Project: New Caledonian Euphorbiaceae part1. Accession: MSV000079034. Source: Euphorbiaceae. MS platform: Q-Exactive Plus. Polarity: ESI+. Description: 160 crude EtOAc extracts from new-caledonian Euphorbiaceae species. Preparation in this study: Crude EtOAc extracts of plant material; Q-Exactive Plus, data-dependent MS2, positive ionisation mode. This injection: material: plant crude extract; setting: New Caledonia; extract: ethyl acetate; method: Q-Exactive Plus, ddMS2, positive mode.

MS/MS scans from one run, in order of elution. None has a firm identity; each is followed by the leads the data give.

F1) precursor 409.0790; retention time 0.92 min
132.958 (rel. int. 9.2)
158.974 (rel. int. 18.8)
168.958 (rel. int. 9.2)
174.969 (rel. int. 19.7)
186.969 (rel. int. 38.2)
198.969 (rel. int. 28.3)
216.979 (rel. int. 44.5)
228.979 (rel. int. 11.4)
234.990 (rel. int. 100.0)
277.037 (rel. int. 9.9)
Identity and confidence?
Likely inorganic or metal-containing ion.

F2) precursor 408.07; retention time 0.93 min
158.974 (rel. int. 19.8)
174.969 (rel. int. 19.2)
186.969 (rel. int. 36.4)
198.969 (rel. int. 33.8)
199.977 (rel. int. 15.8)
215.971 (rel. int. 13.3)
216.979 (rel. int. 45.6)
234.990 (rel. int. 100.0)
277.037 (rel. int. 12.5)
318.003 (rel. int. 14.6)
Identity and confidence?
Likely inorganic or metal-containing ion.

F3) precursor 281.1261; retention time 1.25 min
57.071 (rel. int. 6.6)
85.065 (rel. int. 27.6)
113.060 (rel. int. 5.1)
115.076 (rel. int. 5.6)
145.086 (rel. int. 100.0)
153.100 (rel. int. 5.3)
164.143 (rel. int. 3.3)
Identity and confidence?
By mass alone: 115.076 C6H11O2+, 85.065 C5H9O+, 57.071 C4H9+.

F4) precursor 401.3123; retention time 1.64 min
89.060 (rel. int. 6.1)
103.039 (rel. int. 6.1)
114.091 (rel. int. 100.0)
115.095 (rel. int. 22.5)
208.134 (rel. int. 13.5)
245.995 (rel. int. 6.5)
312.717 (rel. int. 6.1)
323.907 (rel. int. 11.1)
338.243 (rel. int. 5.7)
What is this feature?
By mass alone: 103.039 C4H7O3+, 89.060 C4H9O2+.

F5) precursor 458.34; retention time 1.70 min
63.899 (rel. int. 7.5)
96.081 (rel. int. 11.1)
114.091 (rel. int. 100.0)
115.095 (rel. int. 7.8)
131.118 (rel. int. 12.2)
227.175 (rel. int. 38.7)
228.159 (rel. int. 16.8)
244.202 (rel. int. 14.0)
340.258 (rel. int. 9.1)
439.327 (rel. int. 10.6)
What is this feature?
Ion formula probably C23H45N4O5+. The selected precursor is its M+1 isotope peak.

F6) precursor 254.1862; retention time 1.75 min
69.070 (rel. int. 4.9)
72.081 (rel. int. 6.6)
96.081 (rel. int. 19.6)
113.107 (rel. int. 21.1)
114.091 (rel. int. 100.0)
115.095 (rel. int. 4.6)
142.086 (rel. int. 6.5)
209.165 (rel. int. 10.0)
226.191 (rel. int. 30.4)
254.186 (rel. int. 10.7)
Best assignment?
By mass alone: 113.107 C6H13N2+, 96.081 C6H10N+, 72.081 C4H10N+.

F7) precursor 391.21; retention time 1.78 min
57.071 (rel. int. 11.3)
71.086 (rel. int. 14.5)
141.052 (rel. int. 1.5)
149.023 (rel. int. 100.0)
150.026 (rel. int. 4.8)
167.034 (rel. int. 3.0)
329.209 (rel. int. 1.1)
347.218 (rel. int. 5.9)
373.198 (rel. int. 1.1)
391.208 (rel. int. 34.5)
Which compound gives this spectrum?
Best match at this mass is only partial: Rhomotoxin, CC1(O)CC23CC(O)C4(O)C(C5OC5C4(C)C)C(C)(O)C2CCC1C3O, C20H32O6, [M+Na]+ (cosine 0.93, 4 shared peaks). By mass alone: 71.086 C5H11+, 57.071 C4H9+.

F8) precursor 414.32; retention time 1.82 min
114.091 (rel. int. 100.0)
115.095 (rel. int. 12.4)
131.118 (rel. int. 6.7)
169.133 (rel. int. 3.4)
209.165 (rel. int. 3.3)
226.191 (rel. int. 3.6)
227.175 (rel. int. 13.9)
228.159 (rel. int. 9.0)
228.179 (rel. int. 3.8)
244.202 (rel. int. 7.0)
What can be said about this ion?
Unknown.

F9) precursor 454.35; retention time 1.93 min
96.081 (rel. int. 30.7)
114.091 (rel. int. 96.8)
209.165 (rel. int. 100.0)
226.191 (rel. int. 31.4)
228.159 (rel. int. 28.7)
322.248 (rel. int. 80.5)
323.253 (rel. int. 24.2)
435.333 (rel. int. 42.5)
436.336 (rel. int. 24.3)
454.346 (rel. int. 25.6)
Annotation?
By mass alone: 96.081 C6H10N+.

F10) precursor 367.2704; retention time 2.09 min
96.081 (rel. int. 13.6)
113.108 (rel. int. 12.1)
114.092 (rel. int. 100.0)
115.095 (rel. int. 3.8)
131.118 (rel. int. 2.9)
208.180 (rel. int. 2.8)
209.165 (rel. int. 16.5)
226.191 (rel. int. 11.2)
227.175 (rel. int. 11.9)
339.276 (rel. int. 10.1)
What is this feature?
By mass alone: 113.108 C6H13N2+, 96.081 C6H10N+.

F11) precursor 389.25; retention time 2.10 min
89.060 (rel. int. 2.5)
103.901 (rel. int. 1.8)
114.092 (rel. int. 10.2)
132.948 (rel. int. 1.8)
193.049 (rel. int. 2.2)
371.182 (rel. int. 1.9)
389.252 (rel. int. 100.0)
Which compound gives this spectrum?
By mass alone: 114.092 C6H12NO+, 89.060 C4H9O2+. Commonly read as 89.060 (polyethylene glycol unit), though other structures fit.

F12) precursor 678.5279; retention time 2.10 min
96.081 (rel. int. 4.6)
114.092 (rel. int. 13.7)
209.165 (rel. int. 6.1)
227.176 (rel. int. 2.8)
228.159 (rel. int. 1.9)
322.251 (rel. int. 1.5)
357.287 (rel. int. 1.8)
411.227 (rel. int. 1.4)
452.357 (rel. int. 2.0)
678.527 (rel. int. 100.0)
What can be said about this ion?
By mass alone: 114.092 C6H12NO+, 96.081 C6H10N+.

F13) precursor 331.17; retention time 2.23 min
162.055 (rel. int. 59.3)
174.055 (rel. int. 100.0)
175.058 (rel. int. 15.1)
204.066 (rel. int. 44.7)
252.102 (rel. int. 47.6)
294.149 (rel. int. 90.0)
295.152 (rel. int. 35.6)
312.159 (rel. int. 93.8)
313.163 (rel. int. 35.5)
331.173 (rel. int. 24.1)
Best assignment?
Unassigned.

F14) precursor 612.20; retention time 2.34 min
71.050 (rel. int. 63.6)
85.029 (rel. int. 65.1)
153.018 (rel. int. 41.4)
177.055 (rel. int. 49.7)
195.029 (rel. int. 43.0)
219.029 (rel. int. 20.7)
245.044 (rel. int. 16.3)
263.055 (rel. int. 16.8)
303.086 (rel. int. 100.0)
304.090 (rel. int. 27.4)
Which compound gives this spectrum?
Likely Neohesperidin, COc1ccc(C2CC(=O)c3c(O)cc(OC4OC(CO)C(O)C(O)C4OC4OC(C)C(O)C(O)C4O)cc3O2)cc1O or a close isomer (C28H34O15, [M+H]+). Likely class: Flavonoids. The selected precursor is its M+1 isotope peak.

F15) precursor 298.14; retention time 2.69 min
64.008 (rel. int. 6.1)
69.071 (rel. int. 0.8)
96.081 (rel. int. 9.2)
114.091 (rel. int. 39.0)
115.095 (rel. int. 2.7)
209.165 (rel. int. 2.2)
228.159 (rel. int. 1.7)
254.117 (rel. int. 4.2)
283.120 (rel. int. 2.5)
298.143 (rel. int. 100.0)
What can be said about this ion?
By mass alone: 96.081 C6H10N+.

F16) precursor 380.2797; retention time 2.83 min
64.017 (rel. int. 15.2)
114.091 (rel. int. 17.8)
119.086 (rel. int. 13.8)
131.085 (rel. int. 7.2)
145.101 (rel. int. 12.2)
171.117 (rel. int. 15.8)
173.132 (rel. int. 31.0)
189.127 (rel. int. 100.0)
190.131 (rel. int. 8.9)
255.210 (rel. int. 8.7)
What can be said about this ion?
By mass alone: 173.132 C13H17+, 171.117 C13H15+, 145.101 C11H13+, 131.085 C10H11+, 119.086 C9H11+.

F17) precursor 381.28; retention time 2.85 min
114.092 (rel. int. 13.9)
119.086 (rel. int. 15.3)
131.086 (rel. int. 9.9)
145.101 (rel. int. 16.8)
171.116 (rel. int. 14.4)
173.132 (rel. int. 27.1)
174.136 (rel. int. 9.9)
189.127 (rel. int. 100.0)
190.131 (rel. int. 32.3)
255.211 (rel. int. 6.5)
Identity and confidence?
By mass alone: 173.132 C13H17+, 171.116 C13H15+, 145.101 C11H13+, 131.086 C10H11+, 119.086 C9H11+, 114.092 C6H12NO+.

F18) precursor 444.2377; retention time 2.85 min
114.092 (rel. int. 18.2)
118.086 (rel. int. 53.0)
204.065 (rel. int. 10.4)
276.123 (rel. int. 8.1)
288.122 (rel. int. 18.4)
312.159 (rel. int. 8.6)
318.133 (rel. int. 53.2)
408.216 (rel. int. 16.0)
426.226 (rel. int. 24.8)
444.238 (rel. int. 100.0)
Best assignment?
By mass alone: 118.086 C5H12NO2+, 114.092 C6H12NO+.

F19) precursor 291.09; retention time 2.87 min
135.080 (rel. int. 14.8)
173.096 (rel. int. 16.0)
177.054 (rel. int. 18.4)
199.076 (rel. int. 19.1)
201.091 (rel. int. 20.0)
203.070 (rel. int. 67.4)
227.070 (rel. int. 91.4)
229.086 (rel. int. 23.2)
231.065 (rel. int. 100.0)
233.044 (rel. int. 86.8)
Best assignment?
Not annotated.

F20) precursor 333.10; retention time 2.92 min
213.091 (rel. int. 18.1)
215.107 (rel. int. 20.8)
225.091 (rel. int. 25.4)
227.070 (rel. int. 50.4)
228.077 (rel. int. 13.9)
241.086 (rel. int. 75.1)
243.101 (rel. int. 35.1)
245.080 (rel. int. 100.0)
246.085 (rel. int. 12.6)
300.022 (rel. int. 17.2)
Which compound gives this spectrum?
Unassigned.

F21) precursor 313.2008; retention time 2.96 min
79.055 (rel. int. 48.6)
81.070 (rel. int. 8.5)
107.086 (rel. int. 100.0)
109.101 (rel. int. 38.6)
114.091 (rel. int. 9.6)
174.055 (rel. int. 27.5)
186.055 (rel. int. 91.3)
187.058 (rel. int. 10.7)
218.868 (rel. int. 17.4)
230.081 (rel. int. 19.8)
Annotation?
By mass alone: 109.101 C8H13+, 107.086 C8H11+, 81.070 C6H9+, 79.055 C6H7+.

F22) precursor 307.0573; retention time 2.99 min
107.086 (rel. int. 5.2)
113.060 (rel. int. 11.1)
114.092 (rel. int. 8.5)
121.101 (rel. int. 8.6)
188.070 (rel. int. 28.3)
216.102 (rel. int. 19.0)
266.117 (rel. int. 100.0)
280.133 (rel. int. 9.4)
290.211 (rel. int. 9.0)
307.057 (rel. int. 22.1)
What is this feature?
By mass alone: 113.060 C6H9O2+, 107.086 C8H11+.

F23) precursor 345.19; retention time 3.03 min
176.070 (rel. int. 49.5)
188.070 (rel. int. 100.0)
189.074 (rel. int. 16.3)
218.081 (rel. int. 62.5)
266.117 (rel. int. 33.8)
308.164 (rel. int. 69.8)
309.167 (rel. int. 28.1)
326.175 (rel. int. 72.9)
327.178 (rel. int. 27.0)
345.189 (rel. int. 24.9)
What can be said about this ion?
Ion formula probably C20H26NO4+. The selected precursor is its M+1 isotope peak.

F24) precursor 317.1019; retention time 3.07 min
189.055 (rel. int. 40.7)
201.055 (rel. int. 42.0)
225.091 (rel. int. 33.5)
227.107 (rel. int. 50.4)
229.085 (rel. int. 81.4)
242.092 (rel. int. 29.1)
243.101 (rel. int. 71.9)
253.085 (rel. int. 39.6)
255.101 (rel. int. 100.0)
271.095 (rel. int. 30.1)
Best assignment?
No confident match or formula.

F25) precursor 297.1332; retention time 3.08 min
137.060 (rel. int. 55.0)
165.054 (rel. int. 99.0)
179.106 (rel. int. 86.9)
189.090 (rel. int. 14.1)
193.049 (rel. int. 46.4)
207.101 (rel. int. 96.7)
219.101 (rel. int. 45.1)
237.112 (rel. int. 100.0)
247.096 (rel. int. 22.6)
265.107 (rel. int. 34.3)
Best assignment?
Not annotated.

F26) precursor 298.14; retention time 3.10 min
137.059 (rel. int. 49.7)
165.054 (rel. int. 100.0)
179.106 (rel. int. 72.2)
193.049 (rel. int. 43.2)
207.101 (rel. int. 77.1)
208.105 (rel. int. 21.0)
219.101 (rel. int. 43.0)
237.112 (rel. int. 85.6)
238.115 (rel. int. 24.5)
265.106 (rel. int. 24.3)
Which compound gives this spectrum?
No confident match or formula.

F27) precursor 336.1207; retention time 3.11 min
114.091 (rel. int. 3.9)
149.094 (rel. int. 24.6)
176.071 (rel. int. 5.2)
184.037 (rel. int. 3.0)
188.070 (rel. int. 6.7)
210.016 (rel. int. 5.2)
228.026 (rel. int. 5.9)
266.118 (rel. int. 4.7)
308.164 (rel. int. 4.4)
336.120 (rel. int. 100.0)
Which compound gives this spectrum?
Unknown.

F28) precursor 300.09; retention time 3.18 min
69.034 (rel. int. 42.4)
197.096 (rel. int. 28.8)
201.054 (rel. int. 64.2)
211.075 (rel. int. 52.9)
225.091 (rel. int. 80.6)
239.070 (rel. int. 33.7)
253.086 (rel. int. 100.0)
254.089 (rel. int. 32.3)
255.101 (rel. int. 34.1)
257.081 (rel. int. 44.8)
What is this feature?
By mass alone: 69.034 C4H5O+.

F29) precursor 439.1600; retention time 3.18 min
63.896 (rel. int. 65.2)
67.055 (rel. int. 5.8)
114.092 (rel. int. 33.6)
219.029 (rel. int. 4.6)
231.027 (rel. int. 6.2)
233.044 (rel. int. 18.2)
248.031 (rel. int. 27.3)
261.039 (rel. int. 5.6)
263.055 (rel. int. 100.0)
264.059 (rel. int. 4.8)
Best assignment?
By mass alone: 114.092 C6H12NO+, 67.055 C5H7+.

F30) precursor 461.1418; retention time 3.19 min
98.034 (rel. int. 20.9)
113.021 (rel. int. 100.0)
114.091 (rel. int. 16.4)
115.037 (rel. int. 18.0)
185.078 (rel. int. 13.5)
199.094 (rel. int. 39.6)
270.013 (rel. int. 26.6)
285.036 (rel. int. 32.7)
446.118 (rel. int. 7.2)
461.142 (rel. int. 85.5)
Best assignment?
Unknown.

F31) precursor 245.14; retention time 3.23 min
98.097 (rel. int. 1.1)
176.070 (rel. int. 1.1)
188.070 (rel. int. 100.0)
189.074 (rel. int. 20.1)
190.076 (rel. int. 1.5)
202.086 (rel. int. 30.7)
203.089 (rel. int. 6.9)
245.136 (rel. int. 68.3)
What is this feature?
No annotation.

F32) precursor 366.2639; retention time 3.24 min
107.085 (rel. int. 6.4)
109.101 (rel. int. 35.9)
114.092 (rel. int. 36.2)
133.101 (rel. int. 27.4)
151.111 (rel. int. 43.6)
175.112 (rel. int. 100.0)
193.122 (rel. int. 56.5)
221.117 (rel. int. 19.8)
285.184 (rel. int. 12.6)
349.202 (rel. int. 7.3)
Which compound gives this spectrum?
By mass alone: 133.101 C10H13+, 114.092 C6H12NO+, 109.101 C8H13+, 107.085 C8H11+.

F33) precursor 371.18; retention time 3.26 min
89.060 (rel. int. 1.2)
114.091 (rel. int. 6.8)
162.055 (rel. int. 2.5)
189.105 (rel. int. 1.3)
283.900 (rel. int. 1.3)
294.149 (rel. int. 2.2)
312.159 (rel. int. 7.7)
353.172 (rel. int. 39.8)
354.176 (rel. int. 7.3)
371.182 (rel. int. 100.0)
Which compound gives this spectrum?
No confident match or formula.

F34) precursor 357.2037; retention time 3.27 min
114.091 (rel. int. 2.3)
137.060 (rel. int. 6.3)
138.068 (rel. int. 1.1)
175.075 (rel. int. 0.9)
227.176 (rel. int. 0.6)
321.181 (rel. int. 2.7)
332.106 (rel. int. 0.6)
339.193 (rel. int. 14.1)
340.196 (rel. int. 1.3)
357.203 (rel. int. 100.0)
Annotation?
Unassigned.
